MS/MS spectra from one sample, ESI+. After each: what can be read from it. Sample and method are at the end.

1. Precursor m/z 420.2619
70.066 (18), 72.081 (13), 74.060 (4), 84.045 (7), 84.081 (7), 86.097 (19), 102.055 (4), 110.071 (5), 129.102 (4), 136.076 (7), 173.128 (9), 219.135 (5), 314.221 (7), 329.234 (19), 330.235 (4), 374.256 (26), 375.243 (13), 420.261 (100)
Losses from the precursor: CH2O2 to 374.256. Fragments with one fitting formula: 136.076 C8H10NO+, 102.055 C4H8NO2+, 86.097 C5H12N+, 84.081 C5H10N+, 84.045 C4H6NO+, 74.060 C3H8NO+, 72.081 C4H10N+, 70.066 C4H8N+. Often a marker: 136.076 (tyrosine immonium), 86.097 (leucine or isoleucine immonium), 84.081 (lysine or pipecolate immonium); isomers are possible. Formula: undetermined. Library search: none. Retention 1.7 min.

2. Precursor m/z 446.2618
70.066 (72, C4H8N+), 72.081 (71, C4H10N+), 74.060 (17, C3H8NO+), 84.045 (18, C4H6NO+), 84.081 (17, C5H10N+), 86.097 (100, C5H12N+), 91.057 (13), 110.071 (14, C5H8N3+), 129.103 (11, C6H13N2O+), 173.129 (33, C8H17N2O2+), 183.113 (12, C9H15N2O2+), 200.140 (11, C9H18N3O2+), 201.124 (22, C9H17N2O3+), 215.139 (12, C10H19N2O3+), 217.119 (40, C9H17N2O4+), 228.135 (13, C10H18N3O3+), 229.118 (11, C10H17N2O4+), 229.154 (9, C11H21N2O3+)
C19H36N5O7+; most likely C19H35N5O7 as [M+H]+. No structure assigned. A better scan would help confirm this. Retention 1.7 min.

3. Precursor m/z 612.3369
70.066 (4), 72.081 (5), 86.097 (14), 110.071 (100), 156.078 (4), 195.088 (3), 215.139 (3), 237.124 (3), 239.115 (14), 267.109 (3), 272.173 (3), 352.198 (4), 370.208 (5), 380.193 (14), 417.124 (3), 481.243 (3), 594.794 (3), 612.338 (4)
Fragments with one fitting formula: 86.097 C5H12N+, 72.081 C4H10N+. Formula: undetermined. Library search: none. Retention 1.7 min.

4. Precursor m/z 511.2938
58.066 (6, C3H8N+), 70.066 (34, C4H8N+), 72.081 (38, C4H10N+), 84.045 (6, C4H6NO+), 84.081 (34, C5H10N+), 86.097 (43, C5H12N+), 96.044 (6, C5H6NO+), 102.055 (6, C4H8NO2+), 110.071 (14, C5H8N3+), 112.112 (72, C7H14N+), 120.081 (7, C8H10N+), 129.139 (57, C7H17N2+), 136.076 (25, C8H10NO+), 187.108 (8, C8H15N2O3+), 226.120 (7, C10H16N3O3+), 437.207 (16, C25H29N2O5+), 494.261 (8), 511.293 (100, precursor)
Ion formula probably C28H39N4O5+. Retention 1.7 min.

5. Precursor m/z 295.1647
70.066 (5, C4H8N+), 72.081 (5, C4H10N+), 74.060 (3), 84.081 (7, C5H10N+), 86.097 (13, C5H12N+), 91.055 (3), 116.071 (5, C5H10NO2+), 119.050 (4, C8H7O+), 120.081 (2), 121.065 (3), 130.087 (3), 132.102 (2), 134.081 (18, C5H12NO3+), 136.062 (45), 136.076 (100, C8H10NO+), 137.079 (9), 162.041 (25), 295.166 (9, precursor)
[M+H]+ of C15H22N2O4; probably H-Tyr-Ile-OH, CCC(C)C(NC(=O)C(N)Cc1ccc(O)cc1)C(=O)O or a near isomer. Class: Carboxylic acids and derivatives. Retention 1.8 min.
Chance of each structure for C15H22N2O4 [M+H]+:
0.11 H-Tyr-Leu-OH, CC(C)CC(NC(=O)C(N)Cc1ccc(O)cc1)C(=O)O
0.07 H-Tyr-Ile-OH, CCC(C)C(NC(=O)C(N)Cc1ccc(O)cc1)C(=O)O
0.82 other

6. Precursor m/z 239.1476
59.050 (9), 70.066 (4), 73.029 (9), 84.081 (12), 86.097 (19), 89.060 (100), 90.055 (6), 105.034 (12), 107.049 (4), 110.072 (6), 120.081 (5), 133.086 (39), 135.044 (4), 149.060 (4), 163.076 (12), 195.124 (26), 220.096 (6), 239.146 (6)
Fragments with one fitting formula: 133.086 C6H13O3+, 90.055 C3H8NO2+, 89.060 C4H9O2+, 86.097 C5H12N+, 84.081 C5H10N+, 59.050 C3H7O+. Often a marker: 133.086 (polyethylene glycol unit), 89.060 (polyethylene glycol unit), 86.097 (leucine or isoleucine immonium); isomers are possible. Formula: undetermined. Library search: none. Retention 1.7 min.

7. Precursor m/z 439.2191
70.066 (100, C4H8N+), 72.081 (83, C4H10N+), 84.045 (29, C4H6NO+), 84.081 (60, C5H10N+), 86.097 (57, C5H12N+), 102.055 (11, C4H8NO2+), 104.053 (12), 110.071 (49, C5H8N3+), 120.081 (10, C8H10N+), 129.102 (21, C6H13N2O+), 130.086 (31, C6H12NO2+), 136.076 (13, C8H10NO+), 138.055 (22, C7H8NO2+), 143.118 (27, C7H15N2O+), 215.139 (13, C10H19N2O3+), 354.171 (21), 421.203 (12), 439.213 (8, precursor)
Ion formula probably C18H32N4NaO7+. Another ion of the same compound would help confirm this. Retention 1.6 min.

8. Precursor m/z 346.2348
69.070 (3), 70.066 (6, C4H8N+), 72.081 (5, C4H10N+), 84.081 (5, C5H10N+), 86.097 (100, C5H12N+), 87.100 (5), 110.072 (3), 116.071 (3), 120.066 (3), 129.102 (3), 130.086 (3), 140.068 (12), 199.181 (34, C11H23N2O+), 200.184 (5), 215.139 (4, C10H19N2O3+), 227.176 (15, C12H23N2O2+), 233.149 (4, C10H21N2O4+), 328.223 (4, C16H30N3O4+)
[M+H]+ of C16H31N3O5; a weak lead is Leu-Leu-Thr, CC(C)CC(N)C(=O)NC(CC(C)C)C(=O)NC(C(=O)O)C(C)O or something close to it. Class: Polypeptides. Retention 1.6 min.

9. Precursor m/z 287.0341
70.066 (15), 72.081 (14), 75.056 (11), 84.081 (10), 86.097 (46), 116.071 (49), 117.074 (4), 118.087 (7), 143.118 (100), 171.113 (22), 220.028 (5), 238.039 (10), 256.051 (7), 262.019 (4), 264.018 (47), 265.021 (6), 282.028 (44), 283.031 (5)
Fragments with one fitting formula: 86.097 C5H12N+, 84.081 C5H10N+, 75.056 C2H7N2O+, 72.081 C4H10N+, 70.066 C4H8N+. Often a marker: 86.097 (leucine or isoleucine immonium), 70.066 (proline immonium); isomers are possible. Formula: undetermined. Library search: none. Retention 1.7 min.

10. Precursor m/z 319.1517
60.045 (5, C2H6NO+), 70.066 (6, C4H8N+), 72.081 (6, C4H10N+), 86.097 (23, C5H12N+), 87.055 (5, C3H7N2O+), 120.081 (5, C8H10N+), 173.129 (67), 174.132 (8), 201.124 (14), 231.077 (9, C12H11N2O3+), 233.140 (6, C12H17N4O+), 259.119 (19, C13H15N4O2+), 277.129 (100, C13H17N4O3+), 278.132 (14), 284.114 (5, C14H14N5O2+), 302.124 (54, C14H16N5O3+), 303.128 (9), 319.152 (89, precursor)
Ion formula probably C14H19N6O3+. A better scan would help confirm this. Retention 1.7 min.

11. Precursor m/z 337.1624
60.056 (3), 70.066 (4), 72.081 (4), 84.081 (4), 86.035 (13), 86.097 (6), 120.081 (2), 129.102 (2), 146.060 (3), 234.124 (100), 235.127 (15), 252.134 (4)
Reads as metal adduct ion. Retention 1.7 min.

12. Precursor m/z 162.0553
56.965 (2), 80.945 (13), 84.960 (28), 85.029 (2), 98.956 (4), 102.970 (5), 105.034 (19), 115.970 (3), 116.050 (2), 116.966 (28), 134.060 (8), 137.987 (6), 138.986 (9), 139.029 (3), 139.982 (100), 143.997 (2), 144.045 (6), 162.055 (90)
Probably not a sample metabolite as such: magnesium adduct ion, MgC3H12N3OS+. Retention 1.6 min.

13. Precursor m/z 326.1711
70.065 (22, C4H8N+), 72.081 (9, C4H10N+), 84.081 (14, C5H10N+), 86.097 (26, C5H12N+), 89.060 (14, C4H9O2+), 95.060 (10, C5H7N2+), 110.072 (16, C5H8N3+), 112.087 (7, C5H10N3+), 120.081 (14, C8H10N+), 130.086 (4, C6H12NO2+), 133.086 (7, C6H13O3+), 136.076 (9, C8H10NO+), 152.095 (4, C8H12N2O+•), 156.078 (12, C6H10N3O2+), 197.019 (9, C7H5N2O5+), 247.119 (18, C14H17NO3+•), 261.008 (7), 326.170 (100, precursor)
C15H24N3O5+; most likely C15H23N3O5 as [M+H]+. No structure assigned. A better scan would help confirm this. Retention 1.6 min.

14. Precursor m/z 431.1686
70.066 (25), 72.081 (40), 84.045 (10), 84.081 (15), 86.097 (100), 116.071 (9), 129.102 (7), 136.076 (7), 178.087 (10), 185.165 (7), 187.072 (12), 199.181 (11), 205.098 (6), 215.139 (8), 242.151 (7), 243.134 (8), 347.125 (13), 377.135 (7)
Fragments with one fitting formula: 136.076 C8H10NO+, 116.071 C5H10NO2+, 86.097 C5H12N+, 84.081 C5H10N+, 84.045 C4H6NO+, 72.081 C4H10N+, 70.066 C4H8N+. Often a marker: 86.097 (leucine or isoleucine immonium), 70.066 (proline immonium); isomers are possible. Candidate ion formulas, none certain: C18H27N2O10+ (100% of fragment height). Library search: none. Retention 1.7 min.

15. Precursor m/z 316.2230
70.066 (6, C4H8N+), 72.081 (100, C4H10N+), 73.085 (3), 84.081 (4, C5H10N+), 86.097 (43, C5H12N+), 105.034 (5, C7H5O+), 116.071 (13, C5H10NO2+), 118.086 (4), 149.060 (27, C9H9O2+), 150.064 (4), 171.149 (80, C9H19N2O+), 172.153 (6), 173.129 (6, C8H17N2O2+), 199.144 (40, C10H19N2O2+), 199.181 (15, C11H23N2O+), 200.148 (4), 217.155 (8, C10H21N2O3+), 227.176 (5, C12H23N2O2+)
[M+H]+ of C15H29N3O4; probably CC(C)C(N)C(=O)NC(C(=O)NC(C(=O)O)C(C)C)C(C)C or a near isomer. Class: Polypeptides. Retention 1.7 min.
Chance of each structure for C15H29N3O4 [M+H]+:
0.70 CC(C)C(N)C(=O)NC(C(=O)NC(C(=O)O)C(C)C)C(C)C
0.30 other

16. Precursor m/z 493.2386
70.065 (28, C4H8N+), 72.081 (30, C4H10N+), 84.045 (16, C4H6NO+), 84.081 (14, C5H10N+), 86.097 (50, C5H12N+), 101.071 (6, C4H9N2O+), 102.055 (6, C4H8NO2+), 110.071 (13, C5H8N3+), 116.071 (6, C5H10NO2+), 120.081 (17, C8H10N+), 136.076 (14, C8H10NO+), 140.069 (11, C5H11NNaO2+), 234.085 (25), 252.096 (19), 363.127 (11, C14H20N4NaO6+), 380.155 (78), 381.157 (13), 493.239 (100, precursor)
Ion formula probably C20H34N6NaO7+. Retention 1.8 min.

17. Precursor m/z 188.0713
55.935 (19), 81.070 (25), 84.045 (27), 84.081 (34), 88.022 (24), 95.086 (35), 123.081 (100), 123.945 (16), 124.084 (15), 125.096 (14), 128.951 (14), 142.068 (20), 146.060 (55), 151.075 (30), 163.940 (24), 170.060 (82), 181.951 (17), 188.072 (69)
Ion formula C11H10NO2+; adduct and structure open. Possibly formed in the source. Much of the strong signal is not assigned to this ion. Retention 1.6 min.

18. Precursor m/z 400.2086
70.066 (36, C4H8N+), 72.081 (23, C4H10N+), 81.034 (20, C5H5O+), 84.081 (13, C5H10N+), 86.097 (42, C5H12N+), 110.071 (30, C5H8N3+), 116.071 (8, C5H10NO2+), 129.102 (8, C6H13N2O+), 134.097 (30, C9H12N+), 140.068 (8), 156.077 (7, C6H10N3O2+), 162.091 (12, C10H12NO+), 178.087 (32, C10H12NO2+), 205.097 (30, C11H13N2O2+), 301.118 (25, C16H17N2O4+), 347.124 (100), 354.203 (24, C17H28N3O5+), 400.208 (66, precursor)
Ion formula probably C18H30N3O7+. Another ion of the same compound would help confirm this. Retention 1.8 min.

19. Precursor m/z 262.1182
84.081 (4), 85.040 (10, C3H5N2O+), 86.097 (5, C5H12N+), 109.101 (8, C8H13+), 123.117 (12), 130.065 (14, C9H8N+), 132.081 (27, C9H10N+), 145.076 (5, C9H9N2+), 146.060 (12, C9H8NO+), 159.092 (5, C10H11N2+), 170.060 (14, C11H8NO+), 187.087 (6, C11H11N2O+), 188.071 (100, C11H10NO2+), 189.074 (13), 205.098 (26, C11H13N2O2+), 216.114 (17, C12H14N3O+), 244.108 (7, C13H14N3O2+), 262.118 (13, precursor)
[M+H]+ of C13H15N3O3; a weak lead is Glycyl-tryptophan, NCC(=O)NC(Cc1c[nH]c2ccccc12)C(=O)O or something close to it. Retention 1.6 min.
Chance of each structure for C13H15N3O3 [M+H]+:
0.66 Glycyl-tryptophan, NCC(=O)NC(Cc1c[nH]c2ccccc12)C(=O)O
0.34 other

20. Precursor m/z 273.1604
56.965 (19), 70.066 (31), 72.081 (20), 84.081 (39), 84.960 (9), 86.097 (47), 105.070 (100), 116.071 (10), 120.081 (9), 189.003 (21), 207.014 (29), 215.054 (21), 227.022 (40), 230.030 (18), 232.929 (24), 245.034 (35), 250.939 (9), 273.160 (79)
Fragments with one fitting formula: 120.081 C8H10N+, 116.071 C5H10NO2+, 105.070 C8H9+, 86.097 C5H12N+, 84.081 C5H10N+, 72.081 C4H10N+, 70.066 C4H8N+. Often a marker: 86.097 (leucine or isoleucine immonium), 84.081 (lysine or pipecolate immonium), 70.066 (proline immonium); isomers are possible. Formula: undetermined. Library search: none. Retention 1.6 min.

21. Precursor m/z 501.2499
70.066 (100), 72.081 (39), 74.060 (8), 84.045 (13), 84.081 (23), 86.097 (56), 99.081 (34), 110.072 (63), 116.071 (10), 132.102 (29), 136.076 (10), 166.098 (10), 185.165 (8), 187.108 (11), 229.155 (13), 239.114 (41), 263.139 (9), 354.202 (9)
Fragments with one fitting formula: 136.076 C8H10NO+, 116.071 C5H10NO2+, 99.081 C6H11O+, 86.097 C5H12N+, 84.081 C5H10N+, 84.045 C4H6NO+, 74.060 C3H8NO+, 72.081 C4H10N+, 70.066 C4H8N+. Often a marker: 86.097 (leucine or isoleucine immonium), 84.081 (lysine or pipecolate immonium), 70.066 (proline immonium); isomers are possible. Formula: undetermined. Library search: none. Retention 1.7 min.

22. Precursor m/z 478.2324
56.050 (21, C3H6N+), 70.066 (73, C4H8N+), 72.081 (32, C4H10N+), 74.060 (22, C3H8NO+), 84.045 (20, C4H6NO+), 84.081 (30, C5H10N+), 86.097 (100, C5H12N+), 104.053 (72, C4H10NS+), 110.071 (27, C5H8N3+), 147.077 (34, C5H11N2O3+), 164.107 (30, C10H14NO+), 200.128 (28, C10H18NO3+), 203.103 (55, C8H15N2O4+), 231.098 (50, C9H15N2O5+), 249.127 (35), 277.191 (39, C16H25N2O2+), 305.185 (19, C17H25N2O3+), 424.244 (23)
C19H36N5O7S+; most likely C19H35N5O7S as [M+H]+. No structure assigned. A better scan would help confirm this. Retention 1.7 min.

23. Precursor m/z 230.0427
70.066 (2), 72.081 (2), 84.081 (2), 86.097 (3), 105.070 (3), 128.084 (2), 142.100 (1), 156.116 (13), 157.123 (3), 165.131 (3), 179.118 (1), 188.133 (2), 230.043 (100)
Ion formula probably C10H9NNaO4+. Another ion of the same compound would help confirm this. Retention 1.7 min.

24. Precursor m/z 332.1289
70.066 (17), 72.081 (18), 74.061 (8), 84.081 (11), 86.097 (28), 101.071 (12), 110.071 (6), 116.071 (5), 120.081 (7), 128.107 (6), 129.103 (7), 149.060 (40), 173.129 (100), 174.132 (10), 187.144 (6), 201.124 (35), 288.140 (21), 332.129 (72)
Losses from the precursor: CO2 to 288.140. Fragments with one fitting formula: 129.103 C6H13N2O+, 128.107 C7H14NO+, 120.081 C8H10N+, 116.071 C5H10NO2+, 101.071 C4H9N2O+, 86.097 C5H12N+, 84.081 C5H10N+, 74.061 C3H8NO+, 72.081 C4H10N+, 70.066 C4H8N+. Often a marker: 86.097 (leucine or isoleucine immonium), 70.066 (proline immonium); isomers are possible. Formula: undetermined. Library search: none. Retention 1.8 min.

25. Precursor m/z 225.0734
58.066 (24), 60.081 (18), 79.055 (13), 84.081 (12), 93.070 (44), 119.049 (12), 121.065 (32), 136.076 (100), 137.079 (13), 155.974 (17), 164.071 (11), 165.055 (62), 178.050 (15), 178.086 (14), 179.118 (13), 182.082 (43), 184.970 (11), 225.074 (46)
Fragments with one fitting formula: 93.070 C7H9+, 79.055 C6H7+, 60.081 C3H10N+, 58.066 C3H8N+. Formula: undetermined. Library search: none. Retention 1.6 min.

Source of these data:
Organism: Mus musculus
Instrument: Q Exactive
Study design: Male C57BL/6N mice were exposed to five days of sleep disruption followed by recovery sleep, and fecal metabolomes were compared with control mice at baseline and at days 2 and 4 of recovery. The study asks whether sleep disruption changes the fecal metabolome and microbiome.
Strain: C57BL/6N
Material: feces
Method: C18 UHPLC, Q Exactive, positive mode
Dataset: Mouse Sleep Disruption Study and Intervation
Keywords: Sleep Disruption
